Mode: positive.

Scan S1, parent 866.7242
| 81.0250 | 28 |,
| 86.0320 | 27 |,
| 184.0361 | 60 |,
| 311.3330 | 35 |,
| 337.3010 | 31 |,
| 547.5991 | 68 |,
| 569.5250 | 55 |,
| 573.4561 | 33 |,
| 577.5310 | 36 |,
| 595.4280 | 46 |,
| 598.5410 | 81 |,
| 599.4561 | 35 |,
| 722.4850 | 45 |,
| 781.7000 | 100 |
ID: Ion formula probably C55H96NO6+. tR 37.1 min.

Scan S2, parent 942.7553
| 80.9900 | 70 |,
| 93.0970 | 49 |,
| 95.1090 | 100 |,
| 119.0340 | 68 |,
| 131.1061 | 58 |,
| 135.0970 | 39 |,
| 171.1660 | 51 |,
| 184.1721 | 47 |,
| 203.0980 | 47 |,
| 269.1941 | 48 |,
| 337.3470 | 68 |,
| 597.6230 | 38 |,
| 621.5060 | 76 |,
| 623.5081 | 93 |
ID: Ion formula probably C61H100NO6+. Some main peaks are unassigned, so the spectrum may be mixed. tR 37.1 min.

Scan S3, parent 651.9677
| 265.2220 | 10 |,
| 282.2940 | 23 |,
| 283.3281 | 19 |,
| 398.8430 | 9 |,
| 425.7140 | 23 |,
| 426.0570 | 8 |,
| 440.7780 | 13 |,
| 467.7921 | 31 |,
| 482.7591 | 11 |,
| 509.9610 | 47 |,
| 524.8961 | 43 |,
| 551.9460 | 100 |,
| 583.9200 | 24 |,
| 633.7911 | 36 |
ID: Reads as inorganic or metal-containing ion. tR 37.1 min.

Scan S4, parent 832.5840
| 86.0871 | 12 |,
| 146.9950 | 20 |,
| 184.0611 | 93 |,
| 299.0831 | 8 |,
| 341.2831 | 6 | C24H37O+,
| 355.1450 | 10 |,
| 627.6210 | 7 |,
| 649.5311 | 100 |,
| 773.5861 | 45 |
ID: C46H84NNaO8P+; most likely C46H84NO8P as [M+Na]+. No structure assigned. Class: Glycerophospholipids. A better scan would help confirm this. tR 37.1 min.

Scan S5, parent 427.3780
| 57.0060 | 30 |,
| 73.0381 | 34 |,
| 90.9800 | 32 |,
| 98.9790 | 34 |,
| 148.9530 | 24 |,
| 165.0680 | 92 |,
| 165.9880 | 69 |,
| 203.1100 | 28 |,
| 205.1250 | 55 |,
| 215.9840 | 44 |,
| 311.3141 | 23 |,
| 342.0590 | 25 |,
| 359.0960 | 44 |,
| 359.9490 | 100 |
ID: Ion formula C26H51O4+; adduct and structure open. A better scan would help confirm this. Some main peaks are unassigned, so the spectrum may be mixed. tR 37.1 min.

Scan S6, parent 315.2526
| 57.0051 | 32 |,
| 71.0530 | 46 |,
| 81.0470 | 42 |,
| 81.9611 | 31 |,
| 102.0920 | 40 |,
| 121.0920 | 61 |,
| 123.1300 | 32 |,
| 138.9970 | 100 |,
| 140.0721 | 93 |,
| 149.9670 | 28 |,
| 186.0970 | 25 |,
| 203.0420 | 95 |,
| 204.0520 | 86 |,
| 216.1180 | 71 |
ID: Ion formula probably C18H35O4+. A better scan would help confirm this. Some main peaks are unassigned, so the spectrum may be mixed. tR 37.1 min.

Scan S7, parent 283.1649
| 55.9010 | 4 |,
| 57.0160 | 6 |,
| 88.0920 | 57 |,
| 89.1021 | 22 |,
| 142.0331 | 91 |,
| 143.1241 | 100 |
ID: Ion formula probably C14H23N2O4+. A better scan would help confirm this. Some main peaks are unassigned, so the spectrum may be mixed. tR 37.1 min.

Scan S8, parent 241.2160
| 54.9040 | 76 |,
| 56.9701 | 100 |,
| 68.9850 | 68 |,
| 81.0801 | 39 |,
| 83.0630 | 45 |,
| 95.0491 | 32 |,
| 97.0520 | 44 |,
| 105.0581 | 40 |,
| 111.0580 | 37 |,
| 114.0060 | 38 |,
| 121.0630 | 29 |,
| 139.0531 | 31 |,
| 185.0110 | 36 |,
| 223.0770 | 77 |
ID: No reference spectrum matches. No formula scored well. tR 37.1 min.

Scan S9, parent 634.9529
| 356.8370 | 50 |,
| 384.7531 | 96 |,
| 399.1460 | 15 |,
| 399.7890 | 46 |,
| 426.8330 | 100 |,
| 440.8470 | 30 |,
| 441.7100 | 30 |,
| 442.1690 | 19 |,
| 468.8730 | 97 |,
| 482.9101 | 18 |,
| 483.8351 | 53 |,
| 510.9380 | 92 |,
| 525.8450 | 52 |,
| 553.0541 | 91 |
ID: Reads as inorganic or metal-containing ion. tR 37.1 min.

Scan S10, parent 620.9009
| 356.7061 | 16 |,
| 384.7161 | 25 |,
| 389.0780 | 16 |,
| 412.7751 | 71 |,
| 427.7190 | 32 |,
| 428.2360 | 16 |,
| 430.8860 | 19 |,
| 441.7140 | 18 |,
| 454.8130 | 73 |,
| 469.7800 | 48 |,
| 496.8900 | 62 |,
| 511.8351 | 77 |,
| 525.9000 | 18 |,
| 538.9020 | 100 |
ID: Reads as inorganic or metal-containing ion. tR 37.1 min.

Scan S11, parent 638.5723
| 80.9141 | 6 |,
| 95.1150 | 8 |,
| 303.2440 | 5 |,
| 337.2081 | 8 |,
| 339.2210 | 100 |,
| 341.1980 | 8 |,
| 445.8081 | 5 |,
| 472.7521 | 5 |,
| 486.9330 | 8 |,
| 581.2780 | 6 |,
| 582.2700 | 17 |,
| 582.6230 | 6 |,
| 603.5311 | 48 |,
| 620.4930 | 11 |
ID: Ion formula probably C39H76NO5+. tR 37.1 min.

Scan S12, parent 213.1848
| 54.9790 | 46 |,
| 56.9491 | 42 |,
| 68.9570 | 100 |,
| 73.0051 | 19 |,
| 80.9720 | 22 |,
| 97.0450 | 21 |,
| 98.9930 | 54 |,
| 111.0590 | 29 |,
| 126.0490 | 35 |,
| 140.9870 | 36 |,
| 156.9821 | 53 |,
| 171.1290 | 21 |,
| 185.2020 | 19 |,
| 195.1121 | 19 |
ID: Ion formula probably C13H25O2+. Some main peaks are unassigned, so the spectrum may be mixed. tR 37.1 min.

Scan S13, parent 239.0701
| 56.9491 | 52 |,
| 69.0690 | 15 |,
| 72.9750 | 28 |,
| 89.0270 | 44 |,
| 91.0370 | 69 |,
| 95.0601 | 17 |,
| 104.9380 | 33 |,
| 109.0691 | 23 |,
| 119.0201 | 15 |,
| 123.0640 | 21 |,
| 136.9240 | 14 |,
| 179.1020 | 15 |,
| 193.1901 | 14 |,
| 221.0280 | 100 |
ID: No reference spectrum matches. No formula scored well. tR 37.2 min.

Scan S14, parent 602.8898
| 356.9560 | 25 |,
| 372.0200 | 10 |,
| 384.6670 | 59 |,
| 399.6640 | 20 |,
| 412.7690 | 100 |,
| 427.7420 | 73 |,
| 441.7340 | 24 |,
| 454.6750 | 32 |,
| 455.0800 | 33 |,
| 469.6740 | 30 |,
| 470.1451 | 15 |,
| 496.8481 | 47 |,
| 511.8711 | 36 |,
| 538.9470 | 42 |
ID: Reads as inorganic or metal-containing ion. tR 37.2 min.

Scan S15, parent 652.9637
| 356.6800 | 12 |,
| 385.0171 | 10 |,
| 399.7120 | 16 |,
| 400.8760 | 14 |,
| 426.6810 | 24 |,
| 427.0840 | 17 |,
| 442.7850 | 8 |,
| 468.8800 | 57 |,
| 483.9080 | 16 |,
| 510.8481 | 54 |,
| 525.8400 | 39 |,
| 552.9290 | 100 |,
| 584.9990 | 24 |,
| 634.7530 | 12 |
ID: Reads as inorganic or metal-containing ion. tR 37.2 min.

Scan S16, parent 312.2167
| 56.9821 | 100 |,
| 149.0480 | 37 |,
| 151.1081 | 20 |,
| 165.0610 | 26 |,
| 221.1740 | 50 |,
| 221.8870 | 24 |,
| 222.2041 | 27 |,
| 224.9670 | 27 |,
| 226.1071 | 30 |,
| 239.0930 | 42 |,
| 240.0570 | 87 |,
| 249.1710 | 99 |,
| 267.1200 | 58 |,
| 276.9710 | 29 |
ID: Ion formula probably C17H30NO4+. Some main peaks are unassigned, so the spectrum may be mixed. tR 37.2 min.

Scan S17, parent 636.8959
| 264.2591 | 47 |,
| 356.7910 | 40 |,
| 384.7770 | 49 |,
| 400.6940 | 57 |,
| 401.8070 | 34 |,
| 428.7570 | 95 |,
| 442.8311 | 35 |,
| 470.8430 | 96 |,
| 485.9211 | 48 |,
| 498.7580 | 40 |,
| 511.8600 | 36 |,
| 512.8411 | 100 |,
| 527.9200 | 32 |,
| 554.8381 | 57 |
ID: Reads as inorganic or metal-containing ion. tR 37.2 min.

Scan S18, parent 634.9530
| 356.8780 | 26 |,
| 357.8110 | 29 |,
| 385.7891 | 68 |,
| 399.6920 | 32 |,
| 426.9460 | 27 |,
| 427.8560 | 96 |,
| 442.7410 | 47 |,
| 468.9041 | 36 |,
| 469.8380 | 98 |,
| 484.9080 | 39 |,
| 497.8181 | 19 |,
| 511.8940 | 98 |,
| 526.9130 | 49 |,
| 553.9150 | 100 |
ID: Reads as inorganic or metal-containing ion. tR 37.2 min.

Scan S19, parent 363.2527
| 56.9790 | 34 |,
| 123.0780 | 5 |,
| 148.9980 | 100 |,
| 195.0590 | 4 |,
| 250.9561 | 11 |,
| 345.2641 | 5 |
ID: Ion formula C22H35O4+; adduct and structure open. A better scan would help confirm this. Some main peaks are unassigned, so the spectrum may be mixed. tR 37.2 min.

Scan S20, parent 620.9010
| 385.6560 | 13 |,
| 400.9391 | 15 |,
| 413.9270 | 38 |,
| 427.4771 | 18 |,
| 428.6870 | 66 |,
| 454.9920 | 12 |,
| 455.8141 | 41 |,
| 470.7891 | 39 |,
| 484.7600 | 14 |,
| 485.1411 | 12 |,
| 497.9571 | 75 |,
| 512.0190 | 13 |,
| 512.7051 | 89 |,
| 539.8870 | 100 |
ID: Reads as inorganic or metal-containing ion. tR 37.2 min.

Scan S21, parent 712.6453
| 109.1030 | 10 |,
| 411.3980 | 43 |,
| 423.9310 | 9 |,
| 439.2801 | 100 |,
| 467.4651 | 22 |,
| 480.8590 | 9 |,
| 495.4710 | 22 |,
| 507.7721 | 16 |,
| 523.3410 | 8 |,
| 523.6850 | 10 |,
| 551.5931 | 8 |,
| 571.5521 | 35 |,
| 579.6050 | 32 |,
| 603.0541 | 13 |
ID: Ion formula probably C43H86NO6+. Some main peaks are unassigned, so the spectrum may be mixed. tR 37.2 min.

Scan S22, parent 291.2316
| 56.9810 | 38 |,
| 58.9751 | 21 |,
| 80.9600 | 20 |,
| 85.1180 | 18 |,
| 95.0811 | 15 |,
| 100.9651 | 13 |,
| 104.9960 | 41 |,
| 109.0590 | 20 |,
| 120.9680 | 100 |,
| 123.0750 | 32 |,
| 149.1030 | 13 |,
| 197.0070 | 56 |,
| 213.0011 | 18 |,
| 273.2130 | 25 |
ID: Ion formula probably C19H31O2+. Some main peaks are unassigned, so the spectrum may be mixed. tR 37.2 min.

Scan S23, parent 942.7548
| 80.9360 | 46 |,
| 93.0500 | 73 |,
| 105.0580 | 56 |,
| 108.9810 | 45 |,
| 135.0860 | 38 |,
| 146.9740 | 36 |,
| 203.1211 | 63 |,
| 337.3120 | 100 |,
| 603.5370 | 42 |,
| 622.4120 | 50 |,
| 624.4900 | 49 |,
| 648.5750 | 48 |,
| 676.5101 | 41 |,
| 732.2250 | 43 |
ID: Ion formula probably C61H100NO6+. Some main peaks are unassigned, so the spectrum may be mixed. tR 37.2 min.

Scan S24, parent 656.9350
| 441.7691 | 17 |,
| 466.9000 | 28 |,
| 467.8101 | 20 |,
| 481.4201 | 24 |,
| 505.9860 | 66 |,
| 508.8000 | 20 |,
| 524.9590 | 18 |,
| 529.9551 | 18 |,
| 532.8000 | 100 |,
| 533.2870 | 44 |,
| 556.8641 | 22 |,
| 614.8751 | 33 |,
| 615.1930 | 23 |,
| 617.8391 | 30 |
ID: Reads as inorganic or metal-containing ion. tR 37.2 min.

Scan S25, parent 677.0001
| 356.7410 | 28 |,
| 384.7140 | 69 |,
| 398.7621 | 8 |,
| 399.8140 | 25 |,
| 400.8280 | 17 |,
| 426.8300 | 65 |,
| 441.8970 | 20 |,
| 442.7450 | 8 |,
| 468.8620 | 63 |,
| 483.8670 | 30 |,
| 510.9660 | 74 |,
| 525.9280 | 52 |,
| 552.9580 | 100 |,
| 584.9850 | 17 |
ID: Reads as inorganic or metal-containing ion. tR 37.2 min.

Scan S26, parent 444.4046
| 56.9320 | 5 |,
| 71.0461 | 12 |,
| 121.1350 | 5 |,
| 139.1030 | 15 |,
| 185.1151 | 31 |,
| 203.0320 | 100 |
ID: Ion formula probably C26H54NO4+. tR 37.2 min.

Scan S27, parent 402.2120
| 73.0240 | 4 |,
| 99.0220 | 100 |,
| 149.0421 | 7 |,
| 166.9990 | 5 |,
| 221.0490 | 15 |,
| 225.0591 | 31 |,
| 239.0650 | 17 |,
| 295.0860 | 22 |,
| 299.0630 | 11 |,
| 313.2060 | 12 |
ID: Reads as siloxane background ion. A better scan would help confirm this. tR 37.2 min.

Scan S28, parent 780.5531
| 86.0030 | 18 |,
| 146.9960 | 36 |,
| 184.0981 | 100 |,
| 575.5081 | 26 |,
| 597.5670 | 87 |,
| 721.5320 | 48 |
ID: C42H80NNaO8P+; most likely C42H80NO8P as [M+Na]+. No structure assigned. Class: Glycerophospholipids. A better scan would help confirm this. tR 37.2 min.

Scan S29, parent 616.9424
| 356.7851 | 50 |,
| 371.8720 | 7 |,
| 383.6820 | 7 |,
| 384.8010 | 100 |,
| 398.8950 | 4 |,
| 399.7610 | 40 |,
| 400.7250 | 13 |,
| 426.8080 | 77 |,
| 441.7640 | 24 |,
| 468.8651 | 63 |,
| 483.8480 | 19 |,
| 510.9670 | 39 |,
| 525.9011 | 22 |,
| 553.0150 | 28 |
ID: Reads as inorganic or metal-containing ion. tR 37.2 min.

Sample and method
Organism or sample type: Homo sapiens
Acquired on: Orbitrap Eclipse
Preparation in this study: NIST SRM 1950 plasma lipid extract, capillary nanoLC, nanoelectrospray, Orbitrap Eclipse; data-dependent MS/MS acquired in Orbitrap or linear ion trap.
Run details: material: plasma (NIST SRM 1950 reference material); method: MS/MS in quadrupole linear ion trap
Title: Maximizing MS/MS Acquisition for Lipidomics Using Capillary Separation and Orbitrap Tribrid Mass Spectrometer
